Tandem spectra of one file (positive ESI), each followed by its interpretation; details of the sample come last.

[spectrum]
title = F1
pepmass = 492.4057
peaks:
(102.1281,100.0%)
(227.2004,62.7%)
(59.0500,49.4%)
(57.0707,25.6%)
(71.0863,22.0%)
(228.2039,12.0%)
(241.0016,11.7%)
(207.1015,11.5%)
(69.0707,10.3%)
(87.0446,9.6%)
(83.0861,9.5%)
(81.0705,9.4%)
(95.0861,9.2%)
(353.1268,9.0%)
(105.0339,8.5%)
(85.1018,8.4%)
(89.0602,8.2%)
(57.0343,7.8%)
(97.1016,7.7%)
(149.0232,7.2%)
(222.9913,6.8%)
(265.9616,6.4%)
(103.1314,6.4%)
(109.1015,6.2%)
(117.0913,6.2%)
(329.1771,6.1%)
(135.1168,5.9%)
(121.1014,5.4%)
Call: Low-mass fragments fit 135.1168 C10H15+, 121.1014 C9H13+, 117.0913 C6H13O2+, 109.1015 C8H13+, 102.1281 C6H16N+, 97.1016 C7H13+, 95.0861 C7H11+, 89.0602 C4H9O2+, 87.0446 C4H7O2+, 85.1018 C6H13+, 83.0861 C6H11+, 81.0705 C6H9+, 71.0863 C5H11+, 69.0707 C5H9+, 59.0500 C3H7O+, 57.0707 C4H9+, 57.0343 C3H5O+. Observed at 2817 s.

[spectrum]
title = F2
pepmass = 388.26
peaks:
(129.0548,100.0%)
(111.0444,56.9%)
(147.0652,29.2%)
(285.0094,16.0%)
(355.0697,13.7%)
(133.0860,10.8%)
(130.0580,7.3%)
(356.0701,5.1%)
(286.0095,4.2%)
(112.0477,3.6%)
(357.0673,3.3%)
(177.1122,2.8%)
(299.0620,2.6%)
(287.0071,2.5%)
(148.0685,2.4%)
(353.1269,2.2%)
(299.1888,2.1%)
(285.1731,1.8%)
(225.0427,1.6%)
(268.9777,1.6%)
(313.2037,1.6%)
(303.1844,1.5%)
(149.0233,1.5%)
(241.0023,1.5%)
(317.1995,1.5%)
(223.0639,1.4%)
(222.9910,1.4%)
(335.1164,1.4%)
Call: Low-mass fragments fit 129.0548 C6H9O3+, 111.0444 C6H7O2+. Observed at 2817 s.

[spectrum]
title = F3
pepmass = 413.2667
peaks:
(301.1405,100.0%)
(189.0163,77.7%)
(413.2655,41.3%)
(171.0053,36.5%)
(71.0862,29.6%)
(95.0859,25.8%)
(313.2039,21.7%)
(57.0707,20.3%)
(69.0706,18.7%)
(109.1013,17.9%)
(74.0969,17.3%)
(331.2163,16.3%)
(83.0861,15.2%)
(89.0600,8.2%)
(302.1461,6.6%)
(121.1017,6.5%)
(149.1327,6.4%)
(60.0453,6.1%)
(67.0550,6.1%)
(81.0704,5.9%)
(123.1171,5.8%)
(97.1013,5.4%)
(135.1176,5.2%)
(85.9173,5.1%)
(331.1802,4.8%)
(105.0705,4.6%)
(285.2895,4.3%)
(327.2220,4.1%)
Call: Low-mass fragments fit 149.1327 C11H17+, 135.1176 C10H15+, 123.1171 C9H15+, 121.1017 C9H13+, 109.1013 C8H13+, 97.1013 C7H13+, 95.0859 C7H11+, 89.0600 C4H9O2+, 83.0861 C6H11+, 81.0704 C6H9+, 74.0969 C4H12N+, 71.0862 C5H11+, 69.0706 C5H9+, 67.0550 C5H7+, 57.0707 C4H9+. Observed at 2818 s.

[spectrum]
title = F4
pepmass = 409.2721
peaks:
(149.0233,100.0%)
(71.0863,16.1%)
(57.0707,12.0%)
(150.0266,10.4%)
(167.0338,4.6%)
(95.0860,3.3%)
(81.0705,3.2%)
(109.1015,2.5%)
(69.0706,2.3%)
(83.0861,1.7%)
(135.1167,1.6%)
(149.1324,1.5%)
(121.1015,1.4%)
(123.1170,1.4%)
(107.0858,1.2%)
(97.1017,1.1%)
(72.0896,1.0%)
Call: Low-mass fragments fit 71.0863 C5H11+, 57.0707 C4H9+. Observed at 2819 s.

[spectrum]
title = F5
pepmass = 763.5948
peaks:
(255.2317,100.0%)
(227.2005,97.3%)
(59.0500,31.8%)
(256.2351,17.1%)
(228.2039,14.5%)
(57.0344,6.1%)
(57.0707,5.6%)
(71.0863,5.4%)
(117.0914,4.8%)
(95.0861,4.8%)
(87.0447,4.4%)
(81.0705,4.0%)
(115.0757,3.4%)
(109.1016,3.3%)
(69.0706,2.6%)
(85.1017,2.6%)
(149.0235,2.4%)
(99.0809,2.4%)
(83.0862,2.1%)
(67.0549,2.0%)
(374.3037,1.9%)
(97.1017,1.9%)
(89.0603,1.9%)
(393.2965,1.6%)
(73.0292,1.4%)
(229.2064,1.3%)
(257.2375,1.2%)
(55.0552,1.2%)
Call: Low-mass fragments fit 71.0863 C5H11+, 59.0500 C3H7O+, 57.0707 C4H9+. Observed at 2820 s.

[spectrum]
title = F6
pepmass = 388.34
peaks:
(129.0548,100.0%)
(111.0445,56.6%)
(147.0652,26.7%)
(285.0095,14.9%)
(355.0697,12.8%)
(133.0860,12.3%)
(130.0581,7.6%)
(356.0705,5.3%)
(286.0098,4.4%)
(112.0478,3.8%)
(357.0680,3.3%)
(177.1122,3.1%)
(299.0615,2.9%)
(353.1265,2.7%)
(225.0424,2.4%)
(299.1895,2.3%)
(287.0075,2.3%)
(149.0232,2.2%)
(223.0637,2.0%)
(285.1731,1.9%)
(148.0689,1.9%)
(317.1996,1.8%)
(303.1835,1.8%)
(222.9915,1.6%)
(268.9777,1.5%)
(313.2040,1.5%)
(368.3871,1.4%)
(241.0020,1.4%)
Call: Low-mass fragments fit 129.0548 C6H9O3+, 111.0445 C6H7O2+. Observed at 2820 s.

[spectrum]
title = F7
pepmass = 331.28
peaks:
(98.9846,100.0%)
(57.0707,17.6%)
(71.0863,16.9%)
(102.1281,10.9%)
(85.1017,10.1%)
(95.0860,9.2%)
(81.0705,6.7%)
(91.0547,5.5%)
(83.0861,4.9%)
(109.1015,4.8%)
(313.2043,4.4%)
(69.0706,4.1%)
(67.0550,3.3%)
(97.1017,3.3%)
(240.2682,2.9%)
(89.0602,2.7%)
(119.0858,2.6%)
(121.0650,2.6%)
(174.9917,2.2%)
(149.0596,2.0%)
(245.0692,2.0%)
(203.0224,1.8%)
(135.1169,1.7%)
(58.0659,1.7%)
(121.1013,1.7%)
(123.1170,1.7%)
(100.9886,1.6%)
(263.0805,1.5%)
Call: Low-mass fragments fit 102.1281 C6H16N+, 95.0860 C7H11+, 91.0547 C7H7+, 85.1017 C6H13+, 81.0705 C6H9+, 71.0863 C5H11+, 57.0707 C4H9+. Observed at 2821 s.

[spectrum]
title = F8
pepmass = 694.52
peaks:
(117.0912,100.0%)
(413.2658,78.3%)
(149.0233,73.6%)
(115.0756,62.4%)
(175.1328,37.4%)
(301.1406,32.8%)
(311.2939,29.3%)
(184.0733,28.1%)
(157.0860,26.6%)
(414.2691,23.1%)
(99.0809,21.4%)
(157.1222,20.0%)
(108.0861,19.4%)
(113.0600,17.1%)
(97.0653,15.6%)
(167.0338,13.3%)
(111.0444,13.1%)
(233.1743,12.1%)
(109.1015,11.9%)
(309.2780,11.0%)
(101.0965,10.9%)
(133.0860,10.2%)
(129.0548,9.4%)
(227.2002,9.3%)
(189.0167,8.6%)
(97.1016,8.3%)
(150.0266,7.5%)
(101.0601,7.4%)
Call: Low-mass fragments fit 129.0548 C6H9O3+, 117.0912 C6H13O2+, 115.0756 C6H11O2+, 113.0600 C6H9O2+, 111.0444 C6H7O2+, 109.1015 C8H13+, 101.0965 C6H13O+, 101.0601 C5H9O2+, 99.0809 C6H11O+, 97.1016 C7H13+, 97.0653 C6H9O+. Observed at 2823 s.

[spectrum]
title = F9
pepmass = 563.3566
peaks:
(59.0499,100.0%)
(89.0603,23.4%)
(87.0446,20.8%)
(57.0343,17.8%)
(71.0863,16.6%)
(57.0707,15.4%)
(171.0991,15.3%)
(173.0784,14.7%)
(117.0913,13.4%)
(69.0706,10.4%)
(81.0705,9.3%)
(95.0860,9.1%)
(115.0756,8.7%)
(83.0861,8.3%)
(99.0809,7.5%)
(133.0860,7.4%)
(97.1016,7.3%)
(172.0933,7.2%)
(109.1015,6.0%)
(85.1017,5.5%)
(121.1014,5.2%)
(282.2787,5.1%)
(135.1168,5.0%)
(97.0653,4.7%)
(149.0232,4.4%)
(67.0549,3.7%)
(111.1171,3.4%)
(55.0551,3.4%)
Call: Low-mass fragments fit 135.1168 C10H15+, 121.1014 C9H13+, 117.0913 C6H13O2+, 115.0756 C6H11O2+, 109.1015 C8H13+, 99.0809 C6H11O+, 97.1016 C7H13+, 95.0860 C7H11+, 89.0603 C4H9O2+, 87.0446 C4H7O2+, 85.1017 C6H13+, 83.0861 C6H11+, 81.0705 C6H9+, 71.0863 C5H11+, 69.0706 C5H9+, 59.0499 C3H7O+, 57.0707 C4H9+, 57.0343 C3H5O+. Observed at 2823 s.

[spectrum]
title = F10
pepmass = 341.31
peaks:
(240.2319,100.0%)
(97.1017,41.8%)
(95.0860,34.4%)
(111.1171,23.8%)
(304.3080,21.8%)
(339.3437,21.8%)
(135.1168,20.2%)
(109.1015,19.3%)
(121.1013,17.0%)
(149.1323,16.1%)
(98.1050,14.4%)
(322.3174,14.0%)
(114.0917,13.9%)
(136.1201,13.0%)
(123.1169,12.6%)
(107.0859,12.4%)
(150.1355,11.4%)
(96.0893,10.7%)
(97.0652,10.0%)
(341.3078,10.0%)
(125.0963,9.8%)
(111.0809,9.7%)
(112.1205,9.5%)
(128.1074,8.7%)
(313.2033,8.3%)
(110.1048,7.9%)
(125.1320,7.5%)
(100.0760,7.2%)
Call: Low-mass fragments fit 135.1168 C10H15+, 128.1074 C7H14NO+, 125.0963 C8H13O+, 123.1169 C9H15+, 121.1013 C9H13+, 114.0917 C6H12NO+, 111.1171 C8H15+, 111.0809 C7H11O+, 109.1015 C8H13+, 107.0859 C8H11+, 100.0760 C5H10NO+, 97.1017 C7H13+, 97.0652 C6H9O+, 95.0860 C7H11+. Observed at 2824 s.

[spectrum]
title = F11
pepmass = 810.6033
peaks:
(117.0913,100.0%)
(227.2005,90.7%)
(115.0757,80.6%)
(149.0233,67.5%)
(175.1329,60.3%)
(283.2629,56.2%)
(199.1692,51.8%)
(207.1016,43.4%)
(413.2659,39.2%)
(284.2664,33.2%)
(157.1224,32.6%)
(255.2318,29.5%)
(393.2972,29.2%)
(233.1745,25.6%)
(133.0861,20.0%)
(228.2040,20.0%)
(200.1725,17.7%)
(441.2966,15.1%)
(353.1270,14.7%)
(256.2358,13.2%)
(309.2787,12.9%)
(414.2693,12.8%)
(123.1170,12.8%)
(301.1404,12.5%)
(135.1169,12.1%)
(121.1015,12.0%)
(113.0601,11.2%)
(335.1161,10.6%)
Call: Low-mass fragments fit 135.1169 C10H15+, 123.1170 C9H15+, 121.1015 C9H13+, 117.0913 C6H13O2+, 115.0757 C6H11O2+, 113.0601 C6H9O2+. Observed at 2824 s.

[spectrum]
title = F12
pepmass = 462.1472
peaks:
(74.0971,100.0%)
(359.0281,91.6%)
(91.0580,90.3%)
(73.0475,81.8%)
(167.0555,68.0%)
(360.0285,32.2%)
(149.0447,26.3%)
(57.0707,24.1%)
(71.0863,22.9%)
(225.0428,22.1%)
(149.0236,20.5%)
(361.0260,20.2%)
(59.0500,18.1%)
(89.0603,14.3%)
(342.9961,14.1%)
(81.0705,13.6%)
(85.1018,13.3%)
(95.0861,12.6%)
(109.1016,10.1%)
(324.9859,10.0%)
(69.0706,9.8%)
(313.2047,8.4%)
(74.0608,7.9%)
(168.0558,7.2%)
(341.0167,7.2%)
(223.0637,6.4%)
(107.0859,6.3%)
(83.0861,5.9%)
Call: Likely siloxane background ion. This scan alone may not settle the call. Observed at 2826 s.

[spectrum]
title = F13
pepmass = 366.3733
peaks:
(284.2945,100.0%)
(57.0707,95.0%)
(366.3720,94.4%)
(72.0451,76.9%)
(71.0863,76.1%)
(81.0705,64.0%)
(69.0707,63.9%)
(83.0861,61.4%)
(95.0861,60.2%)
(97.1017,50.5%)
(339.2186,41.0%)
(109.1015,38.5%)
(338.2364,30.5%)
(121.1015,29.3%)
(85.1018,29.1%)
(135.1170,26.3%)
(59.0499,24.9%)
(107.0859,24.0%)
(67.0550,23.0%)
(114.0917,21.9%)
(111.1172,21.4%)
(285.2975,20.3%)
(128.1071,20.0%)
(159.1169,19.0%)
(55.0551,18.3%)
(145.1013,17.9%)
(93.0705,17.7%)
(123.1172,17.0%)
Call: Low-mass fragments fit 159.1169 C12H15+, 145.1013 C11H13+, 135.1170 C10H15+, 123.1172 C9H15+, 121.1015 C9H13+, 114.0917 C6H12NO+, 111.1172 C8H15+, 109.1015 C8H13+, 107.0859 C8H11+, 97.1017 C7H13+, 95.0861 C7H11+, 93.0705 C7H9+, 85.1018 C6H13+, 83.0861 C6H11+, 81.0705 C6H9+, 72.0451 C3H6NO+, 71.0863 C5H11+, 69.0707 C5H9+, 67.0550 C5H7+, 59.0499 C3H7O+, 57.0707 C4H9+, 55.0551 C4H7+. Observed at 2828 s.

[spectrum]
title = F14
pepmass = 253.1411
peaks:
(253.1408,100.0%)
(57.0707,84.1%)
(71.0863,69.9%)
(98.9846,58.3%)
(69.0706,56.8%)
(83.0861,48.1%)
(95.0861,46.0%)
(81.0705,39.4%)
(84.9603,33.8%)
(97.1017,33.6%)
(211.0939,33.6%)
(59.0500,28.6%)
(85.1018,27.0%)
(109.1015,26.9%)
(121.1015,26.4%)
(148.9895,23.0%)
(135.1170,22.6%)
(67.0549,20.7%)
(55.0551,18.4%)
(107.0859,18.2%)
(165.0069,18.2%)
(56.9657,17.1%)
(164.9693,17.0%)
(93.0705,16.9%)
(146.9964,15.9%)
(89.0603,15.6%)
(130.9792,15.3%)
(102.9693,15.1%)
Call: Low-mass fragments fit 109.1015 C8H13+, 97.1017 C7H13+, 95.0861 C7H11+, 89.0603 C4H9O2+, 85.1018 C6H13+, 83.0861 C6H11+, 81.0705 C6H9+, 71.0863 C5H11+, 69.0706 C5H9+, 67.0549 C5H7+, 59.0500 C3H7O+, 57.0707 C4H9+. Observed at 2828 s.

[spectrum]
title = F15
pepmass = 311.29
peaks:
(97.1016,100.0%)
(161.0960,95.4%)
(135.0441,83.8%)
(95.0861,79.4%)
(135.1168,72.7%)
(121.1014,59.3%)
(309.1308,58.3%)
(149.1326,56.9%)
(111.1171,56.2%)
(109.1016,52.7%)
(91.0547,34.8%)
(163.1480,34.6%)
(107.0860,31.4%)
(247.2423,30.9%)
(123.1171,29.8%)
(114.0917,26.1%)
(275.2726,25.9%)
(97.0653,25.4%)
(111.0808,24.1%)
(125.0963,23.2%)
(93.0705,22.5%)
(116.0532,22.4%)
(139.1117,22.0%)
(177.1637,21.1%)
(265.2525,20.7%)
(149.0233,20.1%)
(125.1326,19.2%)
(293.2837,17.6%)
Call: Low-mass fragments fit 111.1171 C8H15+, 111.0808 C7H11O+, 109.1016 C8H13+, 107.0860 C8H11+, 97.1016 C7H13+, 97.0653 C6H9O+, 95.0861 C7H11+, 93.0705 C7H9+, 91.0547 C7H7+. Observed at 2829 s.

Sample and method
Organism: Theonella swinhoei
Acquired on: Q Exactive
Preparation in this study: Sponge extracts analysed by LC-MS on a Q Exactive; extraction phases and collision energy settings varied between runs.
Data set: Theonella swinhoei (white chemotype)
